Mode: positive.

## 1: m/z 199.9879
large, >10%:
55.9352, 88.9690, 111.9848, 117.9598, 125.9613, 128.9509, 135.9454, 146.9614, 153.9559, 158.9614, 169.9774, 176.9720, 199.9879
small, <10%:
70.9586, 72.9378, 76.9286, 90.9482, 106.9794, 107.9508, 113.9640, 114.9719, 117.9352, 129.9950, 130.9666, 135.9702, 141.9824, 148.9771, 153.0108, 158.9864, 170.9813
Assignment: Likely inorganic or metal-containing ion. Confidence 0.80. Observed at 570 s.

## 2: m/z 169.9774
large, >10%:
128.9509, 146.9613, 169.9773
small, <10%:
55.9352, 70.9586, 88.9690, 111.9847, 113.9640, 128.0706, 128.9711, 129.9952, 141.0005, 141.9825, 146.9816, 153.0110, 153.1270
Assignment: Likely inorganic or metal-containing ion. Confidence 0.80. Observed at 571 s.

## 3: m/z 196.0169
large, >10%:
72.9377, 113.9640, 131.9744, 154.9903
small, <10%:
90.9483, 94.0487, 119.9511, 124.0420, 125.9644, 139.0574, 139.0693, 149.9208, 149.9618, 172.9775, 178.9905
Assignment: Likely inorganic or metal-containing ion. Confidence 0.80. Observed at 574 s.

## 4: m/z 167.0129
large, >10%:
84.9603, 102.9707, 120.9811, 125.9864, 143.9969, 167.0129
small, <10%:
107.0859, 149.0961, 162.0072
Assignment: Likely inorganic or metal-containing ion. Confidence 0.80. Observed at 583 s.

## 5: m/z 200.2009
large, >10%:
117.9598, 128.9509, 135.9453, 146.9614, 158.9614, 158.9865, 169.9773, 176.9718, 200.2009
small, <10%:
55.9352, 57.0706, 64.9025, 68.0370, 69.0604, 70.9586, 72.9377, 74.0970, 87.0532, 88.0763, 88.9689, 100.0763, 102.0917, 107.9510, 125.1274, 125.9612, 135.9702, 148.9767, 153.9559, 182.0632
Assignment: C12H26NO+; most likely C12H25NO as [M+H]+. No structure assigned. Some main peaks are unassigned, so the spectrum may be mixed. Observed at 584 s.

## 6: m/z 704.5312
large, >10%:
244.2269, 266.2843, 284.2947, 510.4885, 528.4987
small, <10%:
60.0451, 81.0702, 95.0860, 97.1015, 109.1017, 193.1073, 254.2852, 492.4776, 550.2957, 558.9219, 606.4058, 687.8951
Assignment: [M+H]+ of C38H73NO10; a weak lead is Alpha-Galactouronosylceramide II, CCCCCCCCCCCCCCCC(O)C(COC1OC(C(=O)O)C(O)C(O)C1O)NC(=O)C(O)CCCCCCCCCCCC or something close to it. Likely class: Sphingolipids. Confidence 0.69. Observed at 585 s.
Fragment ions: m/z 60.0451 C2H6NO+ | m/z 95.0860 C7H11+ | m/z 244.2269 C14H30NO2+ | m/z 266.2843 C18H36N+ | m/z 284.2947 C18H38NO+ | m/z 492.4776 C32H62NO2+ | m/z 510.4885 C32H64NO3+ | m/z 528.4987 C32H66NO4+
Ranked candidates for C38H73NO10 [M+H]+: Alpha-Galactouronosylceramide II, CCCCCCCCCCCCCCCC(O)C(COC1OC(C(=O)O)C(O)C(O)C1O)NC(=O)C(O)CCCCCCCCCCCC 69% | something else 31%

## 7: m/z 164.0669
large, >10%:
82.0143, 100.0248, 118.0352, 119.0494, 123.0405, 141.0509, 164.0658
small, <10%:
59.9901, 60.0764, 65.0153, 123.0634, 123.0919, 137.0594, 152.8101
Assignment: Likely magnesium adduct ion: MgC6H10N3O+. Confidence 0.56. Observed at 587 s.

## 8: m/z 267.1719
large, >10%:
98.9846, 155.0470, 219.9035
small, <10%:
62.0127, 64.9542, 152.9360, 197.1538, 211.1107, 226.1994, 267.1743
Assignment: [M+H]+ of C12H27O4P; best candidate, uncertain: Tributyl phosphate, CCCCOP(=O)(OCCCC)OCCCC. Likely class: Organic phosphoric acids and derivatives. Confidence 0.64. Observed at 589 s.
Fragment ions: m/z 98.9846 H4O4P+ | m/z 155.0470 C4H12O4P+ | m/z 211.1107 C8H20O4P+ | m/z 267.1743 C12H28O4P+ (precursor)
Ranked candidates for C12H27O4P [M+H]+: Tributyl phosphate, CCCCOP(=O)(OCCCC)OCCCC 64% | Triisobutyl phosphate, CC(C)COP(=O)(OCC(C)C)OCC(C)C 6% | something else 30%

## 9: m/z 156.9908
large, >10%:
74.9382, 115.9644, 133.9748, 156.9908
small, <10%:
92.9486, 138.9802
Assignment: Likely inorganic or metal-containing ion. Confidence 0.80. Observed at 591 s.

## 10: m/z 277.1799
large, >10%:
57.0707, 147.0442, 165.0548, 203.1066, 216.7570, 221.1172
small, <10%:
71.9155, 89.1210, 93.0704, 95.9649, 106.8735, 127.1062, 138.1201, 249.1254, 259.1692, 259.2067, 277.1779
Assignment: [M+H]+ of C17H24O3; best candidate, uncertain: 3,5-Di-tert-butyl-4-hydroxycinnamic acid, (E)-, CC(C)(C)c1cc(C=CC(=O)O)cc(C(C)(C)C)c1O. Likely class: Cinnamic acids and derivatives. Confidence 0.69. Observed at 591 s.
Fragment ions: m/z 57.0707 C4H9+ | m/z 147.0442 C9H7O2+ | m/z 165.0548 C9H9O3+ | m/z 203.1066 C13H15O2+ | m/z 221.1172 C13H17O3+ | m/z 259.1692 C17H23O2+ | m/z 277.1779 C17H25O3+ (precursor)
Ranked candidates for C17H24O3 [M+H]+: 3,5-Di-tert-butyl-4-hydroxycinnamic acid, (E)-, CC(C)(C)c1cc(C=CC(=O)O)cc(C(C)(C)C)c1O 69% | 6,8-ditert-butyl-2-hydroxy-2,3-dihydrochromen-4-one, CC(C)(C)c1cc2c(c(C(C)(C)C)c1)OC(O)CC2=O 4% | something else 27%

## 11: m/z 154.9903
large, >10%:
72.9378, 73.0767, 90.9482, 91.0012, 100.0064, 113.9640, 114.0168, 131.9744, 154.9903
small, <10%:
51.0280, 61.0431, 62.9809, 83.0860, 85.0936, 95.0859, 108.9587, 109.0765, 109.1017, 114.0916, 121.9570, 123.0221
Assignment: Likely iron adduct ion: FeC4H7N2O+. Confidence 0.90. Observed at 596 s.

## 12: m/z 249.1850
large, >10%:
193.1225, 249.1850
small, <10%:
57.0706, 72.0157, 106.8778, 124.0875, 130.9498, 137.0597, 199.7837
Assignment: Likely 3',5'-Bis(tert-butyl)-4'-hydroxyacetophenone, CC(=O)c1cc(C(C)(C)C)c(O)c(C(C)(C)C)c1 (C16H24O2, [M+H]+). Confidence 0.75. Observed at 600 s.
Fragment ions: m/z 57.0706 C4H9+ (*C(C)(C)C) | m/z 137.0597 C8H9O2+ | m/z 193.1225 C12H17O2+ (*c1cc(C(C)=O)cc(C(C)(C)C)c1O) | m/z 249.1850 C16H25O2+ (precursor)
Ranked candidates for C16H24O2 [M+H]+: 3',5'-Bis(tert-butyl)-4'-hydroxyacetophenone, CC(=O)c1cc(C(C)(C)C)c(O)c(C(C)(C)C)c1 75% | 1-(3,5-ditert-butyl-2-hydroxyphenyl)ethanone, CC(=O)c1cc(C(C)(C)C)cc(C(C)(C)C)c1O 3% | 7-tert-butyl-2,2,8-trimethyl-3,4-dihydrochromen-6-ol, Cc1c2c(cc(O)c1C(C)(C)C)CCC(C)(C)O2 3% | something else 19%

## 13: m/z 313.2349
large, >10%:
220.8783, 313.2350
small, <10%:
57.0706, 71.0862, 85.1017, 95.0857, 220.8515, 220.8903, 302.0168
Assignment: Ion formula C16H34NaO4+; adduct and structure open. This ion alone may not settle the call. Observed at 603 s.

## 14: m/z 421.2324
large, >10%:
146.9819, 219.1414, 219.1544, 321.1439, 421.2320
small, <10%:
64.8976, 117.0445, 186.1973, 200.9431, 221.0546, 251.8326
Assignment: Ion formula C18H39NaO7P+; adduct and structure open. Observed at 606 s.

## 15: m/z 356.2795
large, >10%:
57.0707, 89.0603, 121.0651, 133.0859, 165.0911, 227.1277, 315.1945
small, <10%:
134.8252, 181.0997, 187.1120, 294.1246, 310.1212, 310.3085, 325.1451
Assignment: [M+NH4]+ of C20H34O4; best candidate, uncertain: CC(C)(C)CC(C)(C)c1ccc(OCCOCCOCCO)cc1. Likely class: Benzene and substituted derivatives. Confidence 0.58. Observed at 609 s.
Fragment ions: m/z 57.0707 C4H9+ | m/z 121.0651 C8H9O+ | m/z 165.0911 C10H13O2+ | m/z 187.1120 C13H15O+ | m/z 227.1277 C12H19O4+
Ranked candidates for C20H34O4 [M+NH4]+: CC(C)(C)CC(C)(C)c1ccc(OCCOCCOCCO)cc1 58% | something else 42%

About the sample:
This injection: method: laboratory 8; run type: pooled QC
Data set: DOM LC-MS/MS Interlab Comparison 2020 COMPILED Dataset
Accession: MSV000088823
